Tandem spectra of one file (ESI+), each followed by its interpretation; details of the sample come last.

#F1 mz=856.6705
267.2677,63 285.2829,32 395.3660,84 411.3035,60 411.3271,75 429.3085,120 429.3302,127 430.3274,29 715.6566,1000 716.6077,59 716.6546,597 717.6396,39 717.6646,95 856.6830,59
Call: A weak lead: PE 44:2, C49H94NO8P, [M+H]+. This scan alone may not settle the call. Estimated probability 0.67. Eluted at 391 s. Energy setting: 20.
Assigned peaks: 267.2677 = C18H35O+; 395.3660 = C29H47+; 411.3271 = C28H43O2+; 715.6566 = C47H87O4+ (loss of C2H8NO4P); 716.6546 = C46H86NO4+ (loss of C3H9O4P); 856.6830 = C49H95NO8P+ (precursor)

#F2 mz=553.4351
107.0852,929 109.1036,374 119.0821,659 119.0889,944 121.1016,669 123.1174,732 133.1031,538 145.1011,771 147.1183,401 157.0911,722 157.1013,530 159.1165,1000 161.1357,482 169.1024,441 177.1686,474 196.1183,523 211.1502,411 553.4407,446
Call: Best ion formula, uncertain: C40H57O+. This scan alone may not settle the call. Much of the strong signal is not assigned to this ion. Eluted at 390 s. Energy setting: 20.

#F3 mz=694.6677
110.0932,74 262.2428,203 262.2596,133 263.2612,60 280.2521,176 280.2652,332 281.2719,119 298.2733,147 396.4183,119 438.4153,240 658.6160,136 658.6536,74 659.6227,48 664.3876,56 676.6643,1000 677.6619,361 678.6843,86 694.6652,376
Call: C44H88NO4+; most likely C44H87NO4 as [M+H]+. No structure assigned. Class: Sphingolipids. Estimated probability 0.82. Eluted at 386 s. Energy setting: 20.
Assigned peaks: 280.2652 = C18H34NO+; 298.2733 = C18H36NO2+; 396.4183 = C26H54NO+; 658.6536 = C44H84NO2+ (loss of 2 H2O); 676.6643 = C44H86NO3+ (loss of H2O); 694.6652 = C44H88NO4+ (precursor)

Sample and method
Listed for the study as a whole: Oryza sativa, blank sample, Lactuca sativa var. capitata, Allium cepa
Mass spectrometer: Waters Xevo G2 Q-Tof
Sample: cultivar: Futohetima; organism: Luffa aegyptiaca; tissue: leaf, stem
Project: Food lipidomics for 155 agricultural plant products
